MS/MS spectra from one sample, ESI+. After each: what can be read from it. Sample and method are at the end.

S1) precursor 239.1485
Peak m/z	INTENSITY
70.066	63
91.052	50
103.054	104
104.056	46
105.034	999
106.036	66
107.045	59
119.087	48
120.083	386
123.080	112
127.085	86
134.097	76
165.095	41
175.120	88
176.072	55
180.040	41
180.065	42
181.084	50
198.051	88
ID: Small ions: 70.066 C4H8N+. Ranked ion formulas (unconfirmed): C11H19N4O2+ 0.10. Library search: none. tR 130 s.

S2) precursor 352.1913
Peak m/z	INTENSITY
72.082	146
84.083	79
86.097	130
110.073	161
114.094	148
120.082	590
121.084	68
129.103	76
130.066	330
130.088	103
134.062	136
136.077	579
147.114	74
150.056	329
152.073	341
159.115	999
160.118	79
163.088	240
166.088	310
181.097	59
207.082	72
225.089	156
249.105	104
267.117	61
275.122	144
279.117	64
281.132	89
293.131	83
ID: Tentatively Ser-Val-Phe, CC(C)C(NC(=O)C(N)CO)C(=O)NC(Cc1ccccc1)C(=O)O or a related isomer (C17H25N3O5, [M+H]+). This scan alone may not settle the call. tR 184 s.
Structure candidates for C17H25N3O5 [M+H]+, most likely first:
- Ser-Val-Phe, CC(C)C(NC(=O)C(N)CO)C(=O)NC(Cc1ccccc1)C(=O)O (0.50)
- something else (0.50)
Assigned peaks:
- 72.082: C4H10N+
- 84.083: C5H10N+
- 86.097: C5H12N+
- 110.073: C5H8N3+
- 129.103: C6H13N2O+
- 130.066: C9H8N+
- 130.088: C6H12NO2+
- 134.062: C8H8NO+
- 136.077: C8H10NO+
- 147.114: C6H15N2O2+
- 150.056: C8H8NO2+
- 152.073: C8H10NO2+
- 159.115: C7H15N2O2+
- 163.088: C9H11N2O+
- 166.088: C9H12NO2+
- 181.097: C9H13N2O2+
- 207.082: C15H11O+
- 225.089: C10H13N2O4+
- 249.105: C16H13N2O+
- 267.117: C16H15N2O2+ (loss of CH11NO3)
- 281.132: C17H17N2O2+ (loss of H9NO3)

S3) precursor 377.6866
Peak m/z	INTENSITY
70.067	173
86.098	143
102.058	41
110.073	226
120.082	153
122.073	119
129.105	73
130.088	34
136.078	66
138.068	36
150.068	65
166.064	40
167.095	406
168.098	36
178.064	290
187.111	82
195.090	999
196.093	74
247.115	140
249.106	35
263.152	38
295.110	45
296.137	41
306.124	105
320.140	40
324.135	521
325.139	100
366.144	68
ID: Small ions: 86.098 C5H12N+, 70.067 C4H8N+. Formula: undetermined. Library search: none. tR 188 s.

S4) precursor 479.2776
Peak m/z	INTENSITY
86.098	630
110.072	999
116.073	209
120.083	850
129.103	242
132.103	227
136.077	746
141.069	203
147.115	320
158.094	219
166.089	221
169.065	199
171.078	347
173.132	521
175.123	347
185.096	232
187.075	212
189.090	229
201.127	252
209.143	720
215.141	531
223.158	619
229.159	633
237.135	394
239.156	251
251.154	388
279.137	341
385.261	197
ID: Small ions: 116.073 C5H10NO2+, 86.098 C5H12N+. Ranked ion formulas (unconfirmed): C25H39N2O7+ 0.10. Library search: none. tR 191 s.

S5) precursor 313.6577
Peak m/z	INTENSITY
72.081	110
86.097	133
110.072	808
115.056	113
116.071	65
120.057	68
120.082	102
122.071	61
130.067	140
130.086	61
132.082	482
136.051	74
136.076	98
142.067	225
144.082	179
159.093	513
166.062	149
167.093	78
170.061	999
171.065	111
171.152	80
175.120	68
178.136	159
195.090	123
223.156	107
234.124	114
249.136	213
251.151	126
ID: Small ions: 86.097 C5H12N+, 72.081 C4H10N+. Formula: undetermined. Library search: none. tR 160 s.

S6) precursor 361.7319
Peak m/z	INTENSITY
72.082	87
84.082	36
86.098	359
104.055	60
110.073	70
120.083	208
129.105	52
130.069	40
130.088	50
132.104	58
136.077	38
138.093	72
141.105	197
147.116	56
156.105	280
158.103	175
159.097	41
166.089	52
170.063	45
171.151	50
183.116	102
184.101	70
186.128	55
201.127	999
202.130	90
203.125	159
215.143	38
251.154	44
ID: Small ions: 86.098 C5H12N+, 72.082 C4H10N+. Formula: undetermined. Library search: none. tR 200 s.

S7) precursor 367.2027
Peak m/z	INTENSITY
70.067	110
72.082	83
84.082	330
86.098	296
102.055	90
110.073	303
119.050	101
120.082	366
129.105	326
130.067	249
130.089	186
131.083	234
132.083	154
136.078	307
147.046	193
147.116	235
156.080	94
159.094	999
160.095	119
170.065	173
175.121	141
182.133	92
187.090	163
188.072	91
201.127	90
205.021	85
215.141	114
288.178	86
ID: Small ions: 129.105 C6H13N2O+, 102.055 C4H8NO2+, 86.098 C5H12N+, 84.082 C5H10N+, 72.082 C4H10N+. Formula: undetermined. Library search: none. tR 189 s.

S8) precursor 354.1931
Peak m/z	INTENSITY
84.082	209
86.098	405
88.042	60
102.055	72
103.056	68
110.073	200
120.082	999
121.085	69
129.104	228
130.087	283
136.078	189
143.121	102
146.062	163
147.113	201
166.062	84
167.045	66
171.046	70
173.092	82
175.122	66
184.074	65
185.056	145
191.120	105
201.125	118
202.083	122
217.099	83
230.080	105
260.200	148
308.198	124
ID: Small ions: 129.104 C6H13N2O+, 102.055 C4H8NO2+, 86.098 C5H12N+, 84.082 C5H10N+. Ranked ion formulas (unconfirmed): C19H24N5O2+ 0.11. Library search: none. tR 172 s.

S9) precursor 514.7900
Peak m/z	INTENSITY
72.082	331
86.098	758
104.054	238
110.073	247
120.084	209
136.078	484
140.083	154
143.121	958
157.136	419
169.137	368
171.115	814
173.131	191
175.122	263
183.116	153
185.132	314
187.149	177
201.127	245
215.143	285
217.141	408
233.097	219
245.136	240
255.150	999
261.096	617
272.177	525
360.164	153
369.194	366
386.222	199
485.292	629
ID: Small ions: 86.098 C5H12N+, 72.082 C4H10N+. Formula: undetermined. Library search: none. tR 198 s.

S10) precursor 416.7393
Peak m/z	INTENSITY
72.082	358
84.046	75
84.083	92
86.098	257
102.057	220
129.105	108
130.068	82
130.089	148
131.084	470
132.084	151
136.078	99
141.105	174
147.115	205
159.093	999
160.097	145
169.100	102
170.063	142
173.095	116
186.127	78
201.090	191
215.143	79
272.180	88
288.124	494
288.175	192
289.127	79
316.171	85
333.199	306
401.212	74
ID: Small ions: 102.057 C4H8NO2+, 86.098 C5H12N+, 84.083 C5H10N+, 84.046 C4H6NO+, 72.082 C4H10N+. Formula: undetermined. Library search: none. tR 199 s.

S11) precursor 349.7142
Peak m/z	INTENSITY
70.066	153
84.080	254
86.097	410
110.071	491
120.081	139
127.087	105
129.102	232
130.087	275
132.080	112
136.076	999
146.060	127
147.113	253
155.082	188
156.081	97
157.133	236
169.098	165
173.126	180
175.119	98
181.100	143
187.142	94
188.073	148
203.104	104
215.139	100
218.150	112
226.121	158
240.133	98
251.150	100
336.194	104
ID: Small ions: 86.097 C5H12N+, 84.080 C5H10N+, 70.066 C4H8N+. Formula: undetermined. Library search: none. tR 152 s.

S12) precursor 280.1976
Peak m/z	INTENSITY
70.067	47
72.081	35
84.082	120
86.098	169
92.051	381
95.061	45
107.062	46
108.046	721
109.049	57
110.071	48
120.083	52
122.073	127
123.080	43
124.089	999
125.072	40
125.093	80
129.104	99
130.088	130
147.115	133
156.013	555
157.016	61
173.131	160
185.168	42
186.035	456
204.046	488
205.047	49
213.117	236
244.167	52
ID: Small ions: 86.098 C5H12N+. Formula: undetermined. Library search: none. tR 179 s.

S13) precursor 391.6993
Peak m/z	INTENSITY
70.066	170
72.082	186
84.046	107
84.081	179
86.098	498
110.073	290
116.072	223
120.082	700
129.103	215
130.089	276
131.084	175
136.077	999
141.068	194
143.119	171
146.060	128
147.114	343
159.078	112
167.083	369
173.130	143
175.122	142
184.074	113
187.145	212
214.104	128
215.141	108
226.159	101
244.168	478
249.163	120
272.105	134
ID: Small ions: 116.072 C5H10NO2+, 86.098 C5H12N+, 84.081 C5H10N+, 84.046 C4H6NO+, 72.082 C4H10N+, 70.066 C4H8N+. Formula: undetermined. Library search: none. tR 171 s.

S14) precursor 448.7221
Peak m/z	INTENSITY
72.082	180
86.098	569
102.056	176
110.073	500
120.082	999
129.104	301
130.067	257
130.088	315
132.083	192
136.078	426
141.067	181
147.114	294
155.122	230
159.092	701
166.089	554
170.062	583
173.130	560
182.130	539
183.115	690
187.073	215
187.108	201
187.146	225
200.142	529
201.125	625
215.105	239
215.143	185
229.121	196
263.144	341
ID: Small ions: 102.056 C4H8NO2+, 86.098 C5H12N+, 72.082 C4H10N+. Formula: undetermined. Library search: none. tR 181 s.

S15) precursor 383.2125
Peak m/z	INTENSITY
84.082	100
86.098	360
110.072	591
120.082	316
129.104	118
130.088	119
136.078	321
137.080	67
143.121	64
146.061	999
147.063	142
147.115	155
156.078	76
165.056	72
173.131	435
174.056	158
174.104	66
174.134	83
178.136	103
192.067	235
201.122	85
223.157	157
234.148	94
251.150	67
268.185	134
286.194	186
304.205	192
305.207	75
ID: Small ions: 86.098 C5H12N+, 84.082 C5H10N+. Formula: undetermined. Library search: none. tR 173 s.

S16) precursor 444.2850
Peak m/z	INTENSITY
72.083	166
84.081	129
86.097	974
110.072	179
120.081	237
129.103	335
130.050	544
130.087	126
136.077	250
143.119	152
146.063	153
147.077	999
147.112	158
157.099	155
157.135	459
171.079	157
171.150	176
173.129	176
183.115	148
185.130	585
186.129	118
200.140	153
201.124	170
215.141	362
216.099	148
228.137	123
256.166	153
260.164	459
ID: Small ions: 147.112 C6H15N2O2+, 86.097 C5H12N+, 84.081 C5H10N+, 72.083 C4H10N+. Formula: undetermined. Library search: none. tR 171 s.

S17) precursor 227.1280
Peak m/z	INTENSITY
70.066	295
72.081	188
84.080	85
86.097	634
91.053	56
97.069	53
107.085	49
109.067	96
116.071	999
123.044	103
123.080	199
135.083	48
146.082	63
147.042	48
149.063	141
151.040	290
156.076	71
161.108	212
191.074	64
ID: Small ions: 86.097 C5H12N+, 84.080 C5H10N+, 72.081 C4H10N+, 70.066 C4H8N+. Formula: undetermined. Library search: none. tR 108 s.

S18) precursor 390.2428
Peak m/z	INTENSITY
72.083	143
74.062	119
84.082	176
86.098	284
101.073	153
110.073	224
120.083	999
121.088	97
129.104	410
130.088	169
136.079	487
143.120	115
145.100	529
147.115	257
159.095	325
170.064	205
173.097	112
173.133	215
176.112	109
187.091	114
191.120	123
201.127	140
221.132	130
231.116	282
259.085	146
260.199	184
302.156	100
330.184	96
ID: Small ions: 143.120 C7H15N2O+, 101.073 C4H9N2O+, 86.098 C5H12N+, 84.082 C5H10N+, 74.062 C3H8NO+, 72.083 C4H10N+. Formula: undetermined. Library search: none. tR 198 s.

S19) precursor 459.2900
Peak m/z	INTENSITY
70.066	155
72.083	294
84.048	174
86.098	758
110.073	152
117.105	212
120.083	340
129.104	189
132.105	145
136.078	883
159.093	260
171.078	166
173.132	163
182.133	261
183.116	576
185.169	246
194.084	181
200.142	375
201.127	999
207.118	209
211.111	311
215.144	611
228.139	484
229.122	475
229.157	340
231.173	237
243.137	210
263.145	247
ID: Small ions: 86.098 C5H12N+, 72.083 C4H10N+, 70.066 C4H8N+. Ranked ion formulas (unconfirmed): C23H43N2O5S+ 0.20. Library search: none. tR 195 s.

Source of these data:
Sample origin: Mus musculus
Acquired on: maXis
Preparation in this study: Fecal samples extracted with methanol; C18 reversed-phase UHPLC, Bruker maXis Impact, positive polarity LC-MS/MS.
Study design: Fecal metabolomics of mice to study how APE1 protects the digestive tract from DNA damage initiated by bacterial infection. Mouse groups (wild type, heterozygous, and other genotypes) were sampled at several weeks.
Sample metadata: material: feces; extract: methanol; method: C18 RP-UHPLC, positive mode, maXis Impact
Project: SEED Mouse Fecal
